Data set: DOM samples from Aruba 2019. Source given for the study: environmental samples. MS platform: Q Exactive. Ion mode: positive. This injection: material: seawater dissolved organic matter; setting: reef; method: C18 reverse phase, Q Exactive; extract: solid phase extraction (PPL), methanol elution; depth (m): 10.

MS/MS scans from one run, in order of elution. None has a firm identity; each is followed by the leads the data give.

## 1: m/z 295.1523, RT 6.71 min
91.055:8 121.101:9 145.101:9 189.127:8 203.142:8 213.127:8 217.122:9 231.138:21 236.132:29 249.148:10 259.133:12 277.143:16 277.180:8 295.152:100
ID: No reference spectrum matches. No formula scored well. Neutral losses: H2O to 277.143, CH2O2 to 249.148, CH2O2 + H2O to 231.138. Fragments with one fitting formula: 145.101 C11H13+, 121.101 C9H13+, 91.055 C7H7+.

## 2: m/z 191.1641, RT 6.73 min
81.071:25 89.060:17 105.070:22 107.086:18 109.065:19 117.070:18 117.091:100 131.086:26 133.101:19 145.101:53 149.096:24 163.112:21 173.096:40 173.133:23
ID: Likely formula C10H22O3 ([M+H]+, ion C10H23O3+).

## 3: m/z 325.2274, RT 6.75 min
84.081:13[C5H10N+] 86.097:82[C5H12N+] 91.055:56[C7H7+] 95.086:5[C7H11+] 109.101:14[C8H13+] 119.086:5[C9H11+] 137.096:6[C9H13O+] 154.123:100[C9H16NO+] 171.149:62[C9H19N2O+] 233.165:34[C14H21N2O+ (loss of C7H8)] 261.148:5 289.143:5 307.154:5 325.228:33[C21H29N2O+ (precursor)]
ID: Tentatively Denatonium, CC[N+](CC)(CC(=O)Nc1c(C)cccc1C)Cc1ccccc1 (C21H29N2O, [M]+). Estimated probability 0.67.
Possible structures for C21H29N2O [M]+ (probability): Denatonium, CC[N+](CC)(CC(=O)Nc1c(C)cccc1C)Cc1ccccc1 0.67; other 0.33

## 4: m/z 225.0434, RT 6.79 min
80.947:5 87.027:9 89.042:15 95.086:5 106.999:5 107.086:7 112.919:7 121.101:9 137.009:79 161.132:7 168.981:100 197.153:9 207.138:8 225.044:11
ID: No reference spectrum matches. No formula scored well. Neutral losses: C4H8 to 168.981.

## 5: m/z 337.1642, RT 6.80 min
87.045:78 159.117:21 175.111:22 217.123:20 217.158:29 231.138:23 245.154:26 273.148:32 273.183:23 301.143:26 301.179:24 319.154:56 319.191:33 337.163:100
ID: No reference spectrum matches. No formula scored well. Neutral losses: H2O to 319.154, 2 H2O to 301.143, CH2O2 + H2O to 273.148, C6H10O5 to 175.111. Fragments with one fitting formula: 159.117 C12H15+, 87.045 C4H7O2+.

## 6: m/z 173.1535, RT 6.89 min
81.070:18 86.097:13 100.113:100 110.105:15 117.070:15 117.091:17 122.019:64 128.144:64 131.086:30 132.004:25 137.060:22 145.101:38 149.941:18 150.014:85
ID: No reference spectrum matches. No formula scored well. Neutral losses: C4H8 to 117.091. Fragments with one fitting formula: 128.144 C8H18N+, 117.091 C6H13O2+, 100.113 C6H14N+.

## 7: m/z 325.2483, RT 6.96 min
121.101:24[C9H13+] 131.086:24[C10H11+] 133.101:29[C10H13+] 147.117:32[C11H15+] 161.096:32[C11H13O+] 171.117:23[C13H15+] 175.112:32[C12H15O+] 237.164:28 255.174:65 272.201:47[C18H26NO+ (loss of 2 H2O + NH3)] 273.185:100 290.211:65[C18H28NO2+ (loss of H2O + NH3)] 291.196:23 325.249:31[C18H33N2O3+ (precursor)]
ID: Likely formula C18H32N2O3 ([M+H]+, ion C18H33N2O3+). A better scan would help confirm this. Estimated probability 0.84.

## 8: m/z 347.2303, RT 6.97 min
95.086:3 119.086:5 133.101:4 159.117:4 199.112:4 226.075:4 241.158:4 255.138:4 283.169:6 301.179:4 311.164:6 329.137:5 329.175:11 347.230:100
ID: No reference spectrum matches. No formula scored well. Fragments with one fitting formula: 133.101 C10H13+, 119.086 C9H11+, 95.086 C7H11+.

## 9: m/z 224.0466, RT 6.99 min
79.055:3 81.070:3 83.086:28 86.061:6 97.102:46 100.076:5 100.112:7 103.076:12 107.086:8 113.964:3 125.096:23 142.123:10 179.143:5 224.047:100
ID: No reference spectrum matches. No formula scored well. Fragments with one fitting formula: 107.086 C8H11+, 86.061 C4H8NO+, 81.070 C6H9+, 79.055 C6H7+.

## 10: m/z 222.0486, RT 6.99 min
79.055:2[C6H7+] 81.070:3[C6H9+] 83.050:2[C5H7O+] 83.086:27[C6H11+] 86.061:6[C4H8NO+] 97.102:42[C7H13+] 100.076:5[C5H10NO+] 100.112:7[C6H14N+] 107.086:7[C8H11+] 125.096:23 142.123:10[C8H16NO+ (loss of HBr)] 176.107:2 204.138:2 222.049:100[C8H17BrNO+ (precursor)]
ID: Tentatively 8-bromooctanamide, NC(=O)CCCCCCCBr (C8H16BrNO, [M+H]+). Likely class: Fatty Acyls. Estimated probability 0.50.
Possible structures for C8H16BrNO [M+H]+ (probability): 8-bromooctanamide, NC(=O)CCCCCCCBr 0.50; other 0.50

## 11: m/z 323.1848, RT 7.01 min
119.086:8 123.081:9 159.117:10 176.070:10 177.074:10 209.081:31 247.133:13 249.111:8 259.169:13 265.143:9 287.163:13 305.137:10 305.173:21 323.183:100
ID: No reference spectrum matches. No formula scored well. Neutral losses: CH2O2 + H2O to 259.169. Fragments with one fitting formula: 159.117 C12H15+, 123.081 C8H11O+, 119.086 C9H11+.

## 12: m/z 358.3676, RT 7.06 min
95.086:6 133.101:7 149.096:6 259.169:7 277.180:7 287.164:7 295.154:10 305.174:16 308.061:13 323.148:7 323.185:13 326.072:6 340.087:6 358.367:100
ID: Best ion formula, uncertain: C22H48NO2+. The call may need more than this one scan.

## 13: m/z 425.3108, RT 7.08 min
81.071:5[C6H9+] 95.086:5[C7H11+] 97.065:4[C6H9O+] 99.081:8[C6H11O+] 115.076:9[C6H11O2+] 117.091:100[C6H13O2+] 119.086:5[C9H11+] 135.081:5[C9H11O+] 149.096:4[C10H13O+] 159.117:4[C12H15+] 175.133:29[C9H19O3+] 233.175:10[C12H25O4+] 372.189:5 390.201:5
ID: Likely PPG (7), CC(O)COC(C)COC(C)COC(C)COC(C)COC(C)COC(C)CO or a close isomer (C21H44O8, [M+H]+). Estimated probability 0.80.
Possible structures for C21H44O8 [M+H]+ (probability): PPG (7), CC(O)COC(C)COC(C)COC(C)COC(C)COC(C)COC(C)CO 0.29; CC(O)COCC(C)OCC(C)OCC(C)OCC(C)OCC(C)OCC(C)O 0.05; OCCCOCCCOCCCOCCCOCCCOCCCOCCCO 0.04; other 0.62

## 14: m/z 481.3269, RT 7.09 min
107.086:12[C8H11+] 138.092:11[C8H12NO+] 199.149:10[C15H19+] 209.132:18[C16H17+] 227.143:21[C16H19O+] 235.149:15[C18H19+] 253.159:18[C18H21O+] 317.226:37[C24H29+] 335.237:100 353.248:22[C24H33O2+] 410.269:40[C26H36NO3+ (loss of H9NO3)] 428.280:54[C26H38NO4+ (loss of 2 H2O + NH3)] 446.290:98[C26H40NO5+ (loss of H2O + NH3)] 464.300:27[C26H42NO6+ (loss of NH3)]
ID: Ion formula C26H45N2O6+; adduct and structure open. Likely class: Steroids and steroid derivatives. Estimated probability 1.00.

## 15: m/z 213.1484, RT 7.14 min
91.055:23[C7H7+] 93.070:34[C7H9+] 95.086:23[C7H11+] 97.065:28[C6H9O+] 107.086:29[C8H11+] 111.081:34[C7H11O+] 119.086:100[C9H11+ (loss of C3H10O3)] 133.101:28[C10H13+ (loss of C2H8O3)] 135.117:59[C10H15+ (loss of C2H6O3)] 137.096:28[C9H13O+ (loss of C3H8O2)] 149.132:31[C11H17+ (loss of CH2O2 + H2O)] 159.117:47[C12H15+ (loss of 3 H2O)] 177.127:88[C12H17O+ (loss of 2 H2O)] 195.138:75[C12H19O2+ (loss of H2O)]
ID: Likely formula C12H20O3 ([M+H]+, ion C12H21O3+). Estimated probability 0.88.

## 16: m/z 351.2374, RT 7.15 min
101.060:100[C5H9O2+] 269.154:4 287.164:6 305.175:4 333.169:7
ID: Best ion formula, uncertain: C17H35O7+. Another ion of the same compound would help confirm this. Estimated probability 0.61.

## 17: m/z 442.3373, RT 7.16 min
99.081:7[C6H11O+] 115.076:20[C6H11O2+] 117.091:100[C6H13O2+] 175.133:40[C9H19O3+] 233.175:16[C12H25O4+] 251.185:4[C12H27O5+] 407.210:5 410.227:5 425.310:12
ID: Likely PPG (7), CC(O)COC(C)COC(C)COC(C)COC(C)COC(C)COC(C)CO (C21H44O8, [M+NH4]+). Likely class: Organooxygen compounds. Estimated probability 0.74.
Possible structures for C21H44O8 [M+NH4]+ (probability): PPG (7), CC(O)COC(C)COC(C)COC(C)COC(C)COC(C)COC(C)CO 0.74; CC(O)COCC(C)OCC(C)OCC(C)OCC(C)OCC(C)OCC(C)O 0.04; other 0.22

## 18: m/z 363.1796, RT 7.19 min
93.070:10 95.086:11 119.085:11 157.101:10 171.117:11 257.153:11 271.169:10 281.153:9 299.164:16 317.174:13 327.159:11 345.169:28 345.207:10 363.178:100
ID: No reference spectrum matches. No formula scored well. Neutral losses: H2O to 345.169, 2 H2O to 327.159, CH2O2 to 317.174, CH2O2 + H2O to 299.164. Fragments with one fitting formula: 171.117 C13H15+, 157.101 C12H13+, 119.085 C9H11+, 95.086 C7H11+, 93.070 C7H9+.

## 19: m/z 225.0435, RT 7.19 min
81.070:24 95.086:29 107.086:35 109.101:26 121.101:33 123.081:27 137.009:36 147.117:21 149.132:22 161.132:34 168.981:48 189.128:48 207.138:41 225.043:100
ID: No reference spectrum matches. No formula scored well. Neutral losses: C4H8 to 168.981. Fragments with one fitting formula: 81.070 C6H9+.

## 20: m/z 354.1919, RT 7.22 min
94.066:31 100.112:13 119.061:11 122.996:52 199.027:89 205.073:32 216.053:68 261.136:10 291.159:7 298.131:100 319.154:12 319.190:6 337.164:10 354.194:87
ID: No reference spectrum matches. No formula scored well. Neutral losses: C4H8 to 298.131. Fragments with one fitting formula: 119.061 C7H7N2+, 100.112 C6H14N+, 94.066 C6H8N+.

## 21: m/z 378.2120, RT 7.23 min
101.060:10[C5H9O2+] 111.044:17[C6H7O2+] 129.055:15[C6H9O3+] 147.065:8[C6H11O4+] 215.127:100[C11H19O4+]
ID: Likely formula C17H28O8 ([M+NH4]+, ion C17H32NO8+). Likely class: Carboxylic acids and derivatives. Estimated probability 0.99.
Possible structures for C17H28O8 [M+NH4]+ (probability): CC(C)(COC(=O)CCCCC(=O)O)COC(=O)CCCCC(=O)O 0.30; 6-[5-(5-carboxypentanoyloxy)pentoxy]-6-oxohexanoic acid, O=C(O)CCCCC(=O)OCCCCCOC(=O)CCCCC(=O)O 0.10; 6-[3-(5-carboxypentanoyloxy)pentoxy]-6-oxohexanoic acid, CCC(CCOC(=O)CCCCC(=O)O)OC(=O)CCCCC(=O)O 0.07; 6-[4-(5-carboxypentanoyloxy)pentoxy]-6-oxohexanoic acid, CC(CCCOC(=O)CCCCC(=O)O)OC(=O)CCCCC(=O)O 0.04; other 0.49

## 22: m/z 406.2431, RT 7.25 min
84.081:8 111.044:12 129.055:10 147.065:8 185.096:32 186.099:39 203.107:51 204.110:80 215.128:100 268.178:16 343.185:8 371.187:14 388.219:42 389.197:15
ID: Best ion formula, uncertain: C19H36NO8+.

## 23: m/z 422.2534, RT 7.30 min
101.060:6[C5H9O2+] 111.045:10[C6H7O2+] 129.054:7[C6H9O3+] 157.101:6[C12H13+] 185.096:47[C13H13O+] 187.097:9[C9H15O4+] 203.107:100[C13H15O2+] 215.127:24 267.174:15 285.184:6 359.185:6[C21H27O5+ (loss of C2H9NO)] 369.166:6 387.218:83[C23H31O5+ (loss of H2O + NH3)] 405.189:7
ID: Likely formula C23H32O6 ([M+NH4]+, ion C23H36NO6+). Estimated probability 0.84.

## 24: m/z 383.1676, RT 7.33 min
95.086:9[C7H11+] 105.070:8[C8H9+] 107.086:8[C8H11+] 109.065:10[C7H9O+] 109.102:7[C8H13+] 119.086:9[C9H11+] 133.102:7[C10H13+] 161.096:7[C11H13O+] 229.001:8 230.001:14 231.138:7[C15H19O2+] 330.178:7 348.189:9 383.167:100[C17H28NaO8+ (precursor)]
ID: Likely formula C17H28O8 ([M+Na]+, ion C17H28NaO8+). Likely class: Carboxylic acids and derivatives. Another ion of the same compound would help confirm this. Estimated probability 0.87.

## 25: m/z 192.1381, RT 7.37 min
91.055:5[C7H7+] 100.076:17[C5H10NO+ (loss of C7H8)] 119.049:93[C8H7O+ (loss of C4H11N)] 192.138:100[C12H18NO+ (precursor)]
ID: Likely DEET, CCN(CC)C(=O)c1cccc(C)c1 (C12H17NO, [M+H]+). Likely class: Benzene and substituted derivatives. Estimated probability 0.73.
Possible structures for C12H17NO [M+H]+ (probability): DEET, CCN(CC)C(=O)c1cccc(C)c1 0.73; other 0.27

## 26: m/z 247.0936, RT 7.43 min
105.070:3[C8H9+] 107.086:3[C8H11+] 119.086:3[C9H11+] 124.087:28 131.086:3[C10H11+] 145.101:3[C11H13+] 159.117:3 173.096:2[C12H13O+ (loss of H3NaO3)] 173.133:3 187.112:4 201.128:5 229.122:9 229.159:3 247.094:100[C12H16NaO4+ (precursor)]
ID: Likely formula C12H16O4 ([M+Na]+, ion C12H16NaO4+). Estimated probability 0.85.

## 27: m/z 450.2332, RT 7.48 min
83.050:6[C5H7O+] 111.044:13[C6H7O2+] 127.075:4[C7H11O2+] 155.070:100[C8H11O3+] 173.081:22[C8H13O4+] 217.107:17[C10H17O5+] 389.180:10[C18H29O9+ (loss of C2H7NO)] 433.207:72[C20H33O10+ (loss of NH3)]
ID: Likely 1,4,7,14,17,20-hexaoxacyclohexacosane-8,13,21,26-tetrone, O=C1CCCCC(=O)OCCOCCOC(=O)CCCCC(=O)OCCOCCO1 (C20H32O10, [M+NH4]+). Likely class: Carboxylic acids and derivatives. Estimated probability 0.73.
Possible structures for C20H32O10 [M+NH4]+ (probability): 1,4,7,14,17,20-hexaoxacyclohexacosane-8,13,21,26-tetrone, O=C1CCCCC(=O)OCCOCCOC(=O)CCCCC(=O)OCCOCCO1 0.73; other 0.27

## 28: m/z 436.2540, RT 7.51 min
83.050:7[C5H7O+] 101.060:22[C5H9O2+] 111.044:50[C6H7O2+] 129.055:52[C6H9O3+] 137.096:9[C9H13O+] 147.065:35[C6H11O4+] 165.091:17[C10H13O2+] 183.102:33[C10H15O3+] 201.112:100[C10H17O4+] 255.159:8[C14H23O4+] 329.160:11 365.198:7 383.207:7[C20H31O7+ (loss of 2 H2O + NH3)] 401.221:14
ID: Likely (AA-BD)2 linear, O=C(O)CCCCC(=O)OCCCCOC(=O)CCCCC(=O)OCCCCO (C20H34O9, [M+NH4]+). Likely class: Hydroxy acids and derivatives. Estimated probability 0.79.
Possible structures for C20H34O9 [M+NH4]+ (probability): (AA-BD)2 linear, O=C(O)CCCCC(=O)OCCCCOC(=O)CCCCC(=O)OCCCCO 0.79; other 0.21

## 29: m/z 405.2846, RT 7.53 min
81.070:12[C6H9+] 85.102:9[C6H13+] 93.070:11[C7H9+] 95.086:18[C7H11+] 121.101:15[C9H13+] 139.112:11[C9H15O+] 147.117:9[C11H15+] 151.112:13[C10H15O+] 165.127:12[C11H17O+] 183.138:9[C11H19O2+] 277.216:100[C18H29O2+] 295.227:22[C18H31O3+] 369.264:11[C21H37O5+ (loss of 2 H2O)] 387.273:9
ID: Tentatively the lipid MG 18:1;O3 (C21H40O7, [M+H]+). Estimated probability 0.54.
